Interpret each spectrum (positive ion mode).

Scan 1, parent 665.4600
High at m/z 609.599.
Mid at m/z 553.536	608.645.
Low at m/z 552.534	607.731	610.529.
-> Ion formula probably C42H64O4P+. The selected precursor is its M+2 isotope peak. Elutes at 59.3 min.

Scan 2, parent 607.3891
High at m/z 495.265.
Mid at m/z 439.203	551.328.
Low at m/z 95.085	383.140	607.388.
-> Losses from the precursor: C4H8 to 551.328. Fragment formulas: 551.328 C34H48O4P+, 495.265 C30H40O4P+, 439.203 C26H32O4P+, 383.140 C22H24O4P+. Ion C38H56O4P+, likely [M+H]+ of C38H55O4P; structure open. Class: Organic phosphoric acids and derivatives. Elutes at 59.4 min.
Candidates for C38H55O4P [M+H]+, with the chance of each: 0.16 CC(C)(C)c1ccc(OP(=O)(Oc2ccc(C(C)(C)C)cc2C(C)(C)C)Oc2ccc(C(C)(C)C)cc2C(C)(C)C)cc1 (in silico); 0.04 (2-tert-butylphenyl) bis(2,4-ditert-butylphenyl) phosphate, CC(C)(C)c1ccc(OP(=O)(Oc2ccccc2C(C)(C)C)Oc2ccc(C(C)(C)C)cc2C(C)(C)C)c(C(C)(C)C)c1; 0.80 other

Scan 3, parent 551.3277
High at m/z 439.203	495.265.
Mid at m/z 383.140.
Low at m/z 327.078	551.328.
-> Losses from the precursor: C4H8 to 495.265. Fragment formulas: 495.265 C30H40O4P+, 439.203 C26H32O4P+, 383.140 C22H24O4P+. Ion C34H48O4P+, likely [M+H]+ of C34H47O4P; structure open. Elutes at 59.4 min.
Candidates for C34H47O4P [M+H]+, with the chance of each: 0.28 bis(2,4-ditert-butylphenyl) phenyl phosphate, CC(C)(C)c1ccc(OP(=O)(Oc2ccccc2)Oc2ccc(C(C)(C)C)cc2C(C)(C)C)c(C(C)(C)C)c1; 0.03 CC(C)(C)c1ccc(OP(=O)(Oc2ccc(C(C)(C)C)cc2)Oc2ccc(C(C)(C)C)cc2C(C)(C)C)cc1 (in silico); 0.69 other

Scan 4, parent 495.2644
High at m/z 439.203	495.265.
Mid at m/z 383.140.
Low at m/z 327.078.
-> Losses from the precursor: C4H8 to 439.203. Tentatively tris(4-tert-butylphenyl) phosphate, CC(C)(C)c1ccc(OP(=O)(Oc2ccc(C(C)(C)C)cc2)Oc2ccc(C(C)(C)C)cc2)cc1 (C30H39O4P, [M+H]+). Class: Organic phosphoric acids and derivatives. Elutes at 59.4 min.
Candidates for C30H39O4P [M+H]+, with the chance of each: 0.53 tris(4-tert-butylphenyl) phosphate, CC(C)(C)c1ccc(OP(=O)(Oc2ccc(C(C)(C)C)cc2)Oc2ccc(C(C)(C)C)cc2)cc1; 0.09 Tris(tert-butylphenyl) phosphate, CC(C)(C)c1ccccc1OP(=O)(Oc1ccccc1C(C)(C)C)Oc1ccccc1C(C)(C)C; 0.06 tris[4-(2-methylpropyl)phenyl] phosphate, CC(C)Cc1ccc(OP(=O)(Oc2ccc(CC(C)C)cc2)Oc2ccc(CC(C)C)cc2)cc1; 0.32 other

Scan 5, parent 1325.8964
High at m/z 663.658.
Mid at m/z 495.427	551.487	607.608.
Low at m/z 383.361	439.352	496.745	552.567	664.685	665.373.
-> Ion formula probably C84H127O8P2+. Another ion of the same compound would help confirm this. Some main peaks are unassigned, so the spectrum may be mixed. Elutes at 59.4 min.

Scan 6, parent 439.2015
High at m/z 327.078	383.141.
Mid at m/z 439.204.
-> Losses from the precursor: C4H8 to 383.141. Peaks explained: 383.141 C22H24O4P+, 327.078 C18H16O4P+. Ion C26H32O4P+, likely [M+H]+ of C26H31O4P; structure open. Elutes at 59.4 min.
Candidates for C26H31O4P [M+H]+, with the chance of each: 0.30 bis(4-tert-butylphenyl) phenyl phosphate, CC(C)(C)c1ccc(OP(=O)(Oc2ccccc2)Oc2ccc(C(C)(C)C)cc2)cc1; 0.12 bis(2-tert-butylphenyl) phenyl phosphate, CC(C)(C)c1ccccc1OP(=O)(Oc1ccccc1)Oc1ccccc1C(C)(C)C; 0.03 (2,4-ditert-butylphenyl) diphenyl phosphate, CC(C)(C)c1ccc(OP(=O)(Oc2ccccc2)Oc2ccccc2)c(C(C)(C)C)c1; 0.55 other

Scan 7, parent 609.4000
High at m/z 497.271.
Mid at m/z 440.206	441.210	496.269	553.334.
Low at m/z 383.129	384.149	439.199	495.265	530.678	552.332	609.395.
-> Candidate ion formulas, none certain: C34H57O9+ (score 0.14, explains 87%). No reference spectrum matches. Elutes at 59.5 min.

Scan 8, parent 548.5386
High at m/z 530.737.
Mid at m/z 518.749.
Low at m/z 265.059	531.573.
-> Ion formula C36H70NO2+; adduct and structure open. A better scan would help confirm this. Some main peaks are unassigned, so the spectrum may be mixed. Elutes at 59.5 min.

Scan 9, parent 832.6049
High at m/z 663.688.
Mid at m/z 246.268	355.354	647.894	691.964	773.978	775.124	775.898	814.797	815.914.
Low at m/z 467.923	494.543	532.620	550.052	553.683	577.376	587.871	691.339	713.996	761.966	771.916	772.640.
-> Ion formula probably C45H87NO10P+. A better scan would help confirm this. Some main peaks are unassigned, so the spectrum may be mixed. Elutes at 59.7 min.

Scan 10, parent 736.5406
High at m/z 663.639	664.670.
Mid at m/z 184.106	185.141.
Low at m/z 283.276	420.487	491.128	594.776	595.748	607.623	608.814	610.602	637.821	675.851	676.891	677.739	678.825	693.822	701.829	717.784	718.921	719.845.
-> Ion formula probably C51H71NNaO+. A better scan would help confirm this. Some main peaks are unassigned, so the spectrum may be mixed. Elutes at 59.7 min.

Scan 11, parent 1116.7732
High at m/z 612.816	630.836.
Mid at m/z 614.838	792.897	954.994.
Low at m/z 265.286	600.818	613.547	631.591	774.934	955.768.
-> Ion formula probably C60H110NO17+. A better scan would help confirm this. Some main peaks are unassigned, so the spectrum may be mixed. Elutes at 59.8 min.

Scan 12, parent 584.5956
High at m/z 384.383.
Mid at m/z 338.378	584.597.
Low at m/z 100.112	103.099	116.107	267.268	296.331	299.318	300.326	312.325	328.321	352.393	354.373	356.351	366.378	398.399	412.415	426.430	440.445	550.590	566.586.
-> Fragment formulas: 412.415 C26H54NO2+, 398.399 C25H52NO2+, 384.383 C24H50NO2+, 352.393 C24H50N+, 338.378 C23H48N+, 296.331 C20H42N+. Ion formula probably C37H78NO3+. Elutes at 59.9 min.

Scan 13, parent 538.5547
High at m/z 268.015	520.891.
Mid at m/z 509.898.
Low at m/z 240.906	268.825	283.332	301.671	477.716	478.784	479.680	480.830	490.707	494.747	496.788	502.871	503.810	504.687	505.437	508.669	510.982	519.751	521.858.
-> Ion formula C35H72NO2+; adduct and structure open. A better scan would help confirm this. Elutes at 59.9 min.

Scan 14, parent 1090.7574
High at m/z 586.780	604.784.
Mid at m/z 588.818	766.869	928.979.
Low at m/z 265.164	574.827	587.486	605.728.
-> Ion formula C58H108NO17+; adduct and structure open. A better scan would help confirm this. Some main peaks are unassigned, so the spectrum may be mixed. Elutes at 59.9 min.

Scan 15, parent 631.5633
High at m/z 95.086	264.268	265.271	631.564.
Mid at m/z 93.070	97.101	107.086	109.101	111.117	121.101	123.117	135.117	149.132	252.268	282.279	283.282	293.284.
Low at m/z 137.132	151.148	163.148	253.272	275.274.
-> Ion formula probably C41H75O4+. A better scan would help confirm this. Elutes at 59.9 min.

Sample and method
Organism or sample type: Homo sapiens
Instrument: LTQ Orbitrap Velos
Time: 48 h
Method: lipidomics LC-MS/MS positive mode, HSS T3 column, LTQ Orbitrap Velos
Treatment: icMERS-CoV infection
Material: primary human airway epithelial cells
Dataset: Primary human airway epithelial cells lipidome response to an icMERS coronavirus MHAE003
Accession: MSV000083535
